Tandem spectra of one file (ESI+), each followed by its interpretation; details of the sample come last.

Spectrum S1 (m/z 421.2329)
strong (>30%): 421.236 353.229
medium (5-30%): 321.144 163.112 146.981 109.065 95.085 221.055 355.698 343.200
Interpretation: Tentative formulas, best first: C18H39NaO7P+ 0.74. Top candidate: [M+Na]+ of C18H39O7P. If C18H39NaO7P+: fragment formulas: 321.144 C12H27NaO6P+, 163.112 C11H15O+, 146.981 C2H5NaO4P+, 109.065 C7H9O+. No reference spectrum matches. Retention time: 10.5 min.

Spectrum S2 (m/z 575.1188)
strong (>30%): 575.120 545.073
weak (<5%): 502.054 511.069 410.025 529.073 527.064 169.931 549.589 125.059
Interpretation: Tentative composition C30H23O12+. Retention time: 10.0 min.

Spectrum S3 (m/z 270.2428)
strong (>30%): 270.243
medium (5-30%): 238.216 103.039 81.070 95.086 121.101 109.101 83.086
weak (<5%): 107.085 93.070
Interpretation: Losses from the precursor: CH4O to 238.216. Main product ions: 238.216 C15H28NO+, 81.070 C6H9+. C16H32NO2+; most likely C16H31NO2 as [M+H]+. No structure assigned. Retention time: 10.2 min.
Possible structures for C16H31NO2 [M+H]+ (probability): 11% COC(=O)CCCCCCCC=CCCCCCN (in silico); 89% none of these

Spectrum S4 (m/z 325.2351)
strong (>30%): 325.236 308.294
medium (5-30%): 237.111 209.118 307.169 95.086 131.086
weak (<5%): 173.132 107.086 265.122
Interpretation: Ion formula C17H34NaO4+; adduct and structure open. Another ion of the same compound would help confirm this. Retention time: 10.2 min.

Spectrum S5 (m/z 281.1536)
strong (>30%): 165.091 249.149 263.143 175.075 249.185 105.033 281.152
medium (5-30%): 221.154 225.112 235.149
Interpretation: Losses from the precursor: H2O to 263.143, CH2O2 to 235.149. Assigned ions: 263.143 C19H19O+, 175.075 C11H11O2+, 165.091 C10H13O2+, 105.033 C7H5O+. C19H21O2+; most likely C19H20O2 as [M+H]+. No structure assigned. Retention time: 10.3 min.

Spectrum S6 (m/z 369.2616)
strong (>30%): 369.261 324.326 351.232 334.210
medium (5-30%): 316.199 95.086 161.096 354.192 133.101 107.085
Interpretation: Tentative composition C19H38NaO5+. Another ion of the same compound would help confirm this. Retention time: 9.8 min.

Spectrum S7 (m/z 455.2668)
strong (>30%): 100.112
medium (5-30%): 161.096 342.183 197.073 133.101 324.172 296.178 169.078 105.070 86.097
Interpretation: Low-mass fragments fit 133.101 C10H13+, 105.070 C8H9+, 100.112 C6H14N+, 86.097 C5H12N+. No confident formula. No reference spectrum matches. Retention time: 10.2 min.

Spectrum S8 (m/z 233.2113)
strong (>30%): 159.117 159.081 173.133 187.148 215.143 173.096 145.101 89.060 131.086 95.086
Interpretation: C13H29O3+; most likely C13H28O3 as [M+H]+. No structure assigned. Retention time: 10.0 min.

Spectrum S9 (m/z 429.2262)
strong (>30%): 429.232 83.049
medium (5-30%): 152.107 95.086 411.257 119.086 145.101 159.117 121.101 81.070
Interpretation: Low-mass fragments fit 159.117 C12H15+, 152.107 C9H14NO+, 145.101 C11H13+, 121.101 C9H13+, 119.086 C9H11+, 95.086 C7H11+, 83.049 C5H7O+, 81.070 C6H9+. No confident formula. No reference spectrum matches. Retention time: 9.8 min.

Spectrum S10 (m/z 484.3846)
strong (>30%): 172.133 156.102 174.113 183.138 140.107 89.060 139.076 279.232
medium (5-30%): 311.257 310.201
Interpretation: Tentative composition C24H54NO8+. Retention time: 10.3 min.

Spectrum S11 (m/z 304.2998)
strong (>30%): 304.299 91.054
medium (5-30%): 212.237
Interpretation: Peaks explained: 212.237 C14H30N+, 91.054 C7H7+. Benzododecinium, CCCCCCCCCCCC[N+](C)(C)Cc1ccccc1 or a close isomer (C21H38N, [M]+). Class: Benzene and substituted derivatives. Retention time: 10.1 min.
Possible structures for C21H38N [M]+ (probability): 97% Benzododecinium, CCCCCCCCCCCC[N+](C)(C)Cc1ccccc1; 3% none of these

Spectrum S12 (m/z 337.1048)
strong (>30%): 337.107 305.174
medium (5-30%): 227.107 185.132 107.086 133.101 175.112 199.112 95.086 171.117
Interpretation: Tentative composition C18H18NaO5+. Another ion of the same compound would help confirm this. Retention time: 10.0 min.

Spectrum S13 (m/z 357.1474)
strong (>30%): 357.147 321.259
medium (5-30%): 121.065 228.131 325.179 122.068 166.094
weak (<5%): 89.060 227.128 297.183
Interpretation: Low-mass fragments fit 121.065 C8H9O+, 89.060 C4H9O2+. No confident formula. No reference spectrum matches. Retention time: 10.4 min.

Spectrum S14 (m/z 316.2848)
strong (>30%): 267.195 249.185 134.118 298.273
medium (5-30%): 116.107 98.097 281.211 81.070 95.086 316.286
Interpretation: Losses from the precursor: H2O to 298.273. Main product ions: 298.273 C18H36NO2+, 134.118 C6H16NO2+, 116.107 C6H14NO+, 98.097 C6H12N+, 95.086 C7H11+, 81.070 C6H9+. C18H38NO3+; most likely C18H37NO3 as [M+H]+. No structure assigned. Retention time: 10.2 min.

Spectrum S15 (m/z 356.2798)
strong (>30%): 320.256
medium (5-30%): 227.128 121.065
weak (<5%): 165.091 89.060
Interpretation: Ion formula C20H38NO4+; adduct and structure open. Retention time: 10.4 min.

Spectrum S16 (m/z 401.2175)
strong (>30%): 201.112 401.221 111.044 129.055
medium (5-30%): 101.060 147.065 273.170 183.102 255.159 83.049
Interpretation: The ion at 201.112 would be the monomer if this is a proton-bound dimer. Losses from the precursor: C6H10O4 to 255.159. Low-mass fragments fit 147.065 C6H11O4+, 129.055 C6H9O3+, 111.044 C6H7O2+, 101.060 C5H9O2+, 83.049 C5H7O+. Tentative formulas, best first: C20H33O8+ 0.77. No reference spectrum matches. Retention time: 9.7 min.

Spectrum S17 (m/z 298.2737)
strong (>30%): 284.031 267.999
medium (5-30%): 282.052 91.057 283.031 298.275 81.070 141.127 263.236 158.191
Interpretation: Tentative composition C18H36NO2+. Retention time: 10.5 min.

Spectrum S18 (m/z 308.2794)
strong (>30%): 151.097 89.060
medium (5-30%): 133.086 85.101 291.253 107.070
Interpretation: [M+NH4]+ of C16H34O4; a weak lead is 2-[2-(2-decoxyethoxy)ethoxy]ethanol, CCCCCCCCCCOCCOCCOCCO or something close to it. Class: Organooxygen compounds. Retention time: 10.3 min.
Possible structures for C16H34O4 [M+NH4]+ (probability): 56% 2-[2-(2-decoxyethoxy)ethoxy]ethanol, CCCCCCCCCCOCCOCCOCCO; 11% 2-[2-[2-(8-methylnonoxy)ethoxy]ethoxy]ethanol, CC(C)CCCCCCCOCCOCCOCCO; 33% none of these

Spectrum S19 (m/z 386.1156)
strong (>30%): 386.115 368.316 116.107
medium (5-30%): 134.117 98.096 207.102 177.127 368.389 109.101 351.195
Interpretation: Low-mass fragments fit 134.117 C6H16NO2+, 116.107 C6H14NO+, 109.101 C8H13+, 98.096 C6H12N+. No confident formula. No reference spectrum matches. Retention time: 9.9 min.

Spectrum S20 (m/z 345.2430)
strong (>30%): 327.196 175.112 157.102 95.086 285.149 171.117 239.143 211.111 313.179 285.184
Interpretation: Fragments: 175.112 C12H15O+, 171.117 C13H15+, 157.102 C12H13+, 95.086 C7H11+. Ion formula C22H33O3+; adduct and structure open. Retention time: 9.8 min.

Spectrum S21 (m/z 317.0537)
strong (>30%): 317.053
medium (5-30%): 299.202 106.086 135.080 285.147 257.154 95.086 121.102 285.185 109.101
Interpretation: Low-mass fragments fit 135.080 C9H11O+, 109.101 C8H13+, 106.086 C4H12NO2+, 95.086 C7H11+. No confident formula. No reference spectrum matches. Retention time: 10.4 min.

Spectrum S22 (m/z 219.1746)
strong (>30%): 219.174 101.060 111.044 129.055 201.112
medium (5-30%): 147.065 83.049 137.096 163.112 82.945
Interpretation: Losses from the precursor: C4H8 to 163.112. Ion formula C15H23O+; adduct and structure open. Much of the strong signal is not assigned to this ion. Retention time: 10.5 min.

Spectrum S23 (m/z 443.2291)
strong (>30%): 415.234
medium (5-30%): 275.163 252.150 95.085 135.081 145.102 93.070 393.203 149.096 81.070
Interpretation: Losses from the precursor: CO to 415.234. Tentative composition C23H31N4O5+. Retention time: 10.1 min.

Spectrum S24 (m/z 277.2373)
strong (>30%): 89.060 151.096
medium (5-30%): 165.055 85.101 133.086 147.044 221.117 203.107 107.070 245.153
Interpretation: Fragments: 151.096 C6H15O4+, 107.070 C4H11O3+, 85.101 C6H13+. [M+H]+ of C15H32O4; best candidate, uncertain: 2-[2-(2-nonoxyethoxy)ethoxy]ethanol, CCCCCCCCCOCCOCCOCCO. Class: Organooxygen compounds. Retention time: 10.0 min.
Possible structures for C15H32O4 [M+H]+ (probability): 60% 2-[2-(2-nonoxyethoxy)ethoxy]ethanol, CCCCCCCCCOCCOCCOCCO; 40% none of these

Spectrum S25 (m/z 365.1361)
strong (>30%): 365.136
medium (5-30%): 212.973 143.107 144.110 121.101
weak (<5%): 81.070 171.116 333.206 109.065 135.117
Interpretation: Fragment formulas: 171.116 C13H15+, 143.107 C8H15O2+, 135.117 C10H15+, 121.101 C9H13+, 109.065 C7H9O+, 81.070 C6H9+. C20H22NaO5+; most likely C20H22O5 as [M+Na]+. No structure assigned. Retention time: 10.5 min.

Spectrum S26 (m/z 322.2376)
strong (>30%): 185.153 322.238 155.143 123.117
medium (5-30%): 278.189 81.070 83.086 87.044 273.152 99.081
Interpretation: Tentative composition C19H32NO3+. Retention time: 10.4 min.

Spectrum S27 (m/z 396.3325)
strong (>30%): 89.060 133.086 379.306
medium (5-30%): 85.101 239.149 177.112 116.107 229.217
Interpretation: Losses from the precursor: NH3 to 379.306. [M+NH4]+ of C20H42O6; a weak lead is 2-[2-[2-[2-(2-decoxyethoxy)ethoxy]ethoxy]ethoxy]ethanol, CCCCCCCCCCOCCOCCOCCOCCOCCO or something close to it. Class: Organooxygen compounds. Retention time: 10.4 min.
Possible structures for C20H42O6 [M+NH4]+ (probability): 51% 2-[2-[2-[2-(2-decoxyethoxy)ethoxy]ethoxy]ethoxy]ethanol, CCCCCCCCCCOCCOCCOCCOCCOCCO; 6% CCCCC(C)CCCCOCCOCCOCCOCCOCCO; 5% CCCCCCC(C)CCOCCOCCOCCOCCOCCO; 4% CC(C)CCCCCCCOCCOCCOCCOCCOCCO; 4% CCCCCC(C)CCCOCCOCCOCCOCCOCCO; 30% none of these

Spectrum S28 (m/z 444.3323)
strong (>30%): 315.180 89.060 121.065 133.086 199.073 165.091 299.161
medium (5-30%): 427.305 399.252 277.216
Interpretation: Losses from the precursor: NH3 to 427.305. [M+NH4]+ of C24H42O6; a weak lead is CC(C)(C)CC(C)(C)c1ccc(OCCOCCOCCOCCOCCO)cc1 or something close to it. Retention time: 10.4 min.
Possible structures for C24H42O6 [M+NH4]+ (probability): 35% CC(C)(C)CC(C)(C)c1ccc(OCCOCCOCCOCCOCCO)cc1; 65% none of these

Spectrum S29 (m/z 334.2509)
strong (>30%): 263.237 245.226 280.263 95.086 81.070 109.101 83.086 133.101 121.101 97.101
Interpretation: Low-mass fragments fit 133.101 C10H13+, 121.101 C9H13+, 109.101 C8H13+, 97.101 C7H13+, 95.086 C7H11+, 83.086 C6H11+, 81.070 C6H9+. No confident formula. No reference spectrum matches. Retention time: 10.4 min.

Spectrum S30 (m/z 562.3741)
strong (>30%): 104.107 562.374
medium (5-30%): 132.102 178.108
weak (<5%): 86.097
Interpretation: [M+H]+ of C32H51NO7; a weak lead is LDGCC 22:6, CCC=CCC=CCC=CCC=CCC=CCC=CCCC(=O)OCC(O)COC(OCC[N+](C)(C)C)C(=O)[O-] or something close to it. Class: Glycerolipids. Retention time: 10.0 min.
Possible structures for C32H51NO7 [M+H]+ (probability): 67% LDGCC 22:6, CCC=CCC=CCC=CCC=CCC=CCC=CCCC(=O)OCC(O)COC(OCC[N+](C)(C)C)C(=O)[O-]; 3% CCC=CCC=CCC=CCC=CCC=CCC=CCCC(=O)OC(CO)COC(OCC[N+](C)(C)C)C(=O)[O-] (in silico); 30% none of these

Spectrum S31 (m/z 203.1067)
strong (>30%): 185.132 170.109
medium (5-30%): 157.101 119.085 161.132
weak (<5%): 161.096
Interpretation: Losses from the precursor: CH2O2 to 157.101. Ion formula C13H15O2+; adduct and structure open. Retention time: 10.4 min.

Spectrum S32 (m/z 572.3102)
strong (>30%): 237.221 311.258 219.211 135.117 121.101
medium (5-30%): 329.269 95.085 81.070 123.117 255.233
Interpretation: Probably SQMG 16:1, C25H46O11S, as [M+NH4]+. Retention time: 10.0 min.

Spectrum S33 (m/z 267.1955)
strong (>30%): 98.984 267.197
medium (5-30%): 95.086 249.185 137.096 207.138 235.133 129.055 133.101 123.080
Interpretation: Losses from the precursor: H2O to 249.185. Main product ions: 249.185 C16H25O2+, 95.086 C7H11+. C16H27O3+; most likely C16H26O3 as [M+H]+. No structure assigned. Retention time: 10.2 min.

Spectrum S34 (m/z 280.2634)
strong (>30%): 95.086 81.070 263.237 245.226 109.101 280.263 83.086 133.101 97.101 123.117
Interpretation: Losses from the precursor: NH3 to 263.237, H2O + NH3 to 245.226. Fragment formulas: 263.237 C18H31O+, 95.086 C7H11+, 81.070 C6H9+. Probably FA 18:2 amide, C18H33NO, as [M+H]+. Retention time: 10.4 min.

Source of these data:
Source given for the study: environmental samples
Mass spectrometer: Q Exactive
Study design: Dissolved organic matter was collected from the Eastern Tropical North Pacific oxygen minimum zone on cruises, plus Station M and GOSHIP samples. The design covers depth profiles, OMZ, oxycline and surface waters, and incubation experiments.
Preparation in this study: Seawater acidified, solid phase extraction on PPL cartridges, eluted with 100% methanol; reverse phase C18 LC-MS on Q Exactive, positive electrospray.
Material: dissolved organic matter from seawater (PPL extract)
Extract: solid phase extraction (PPL), methanol
Method: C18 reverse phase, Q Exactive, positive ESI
Dataset: Lab ETNP 2017 and 2018
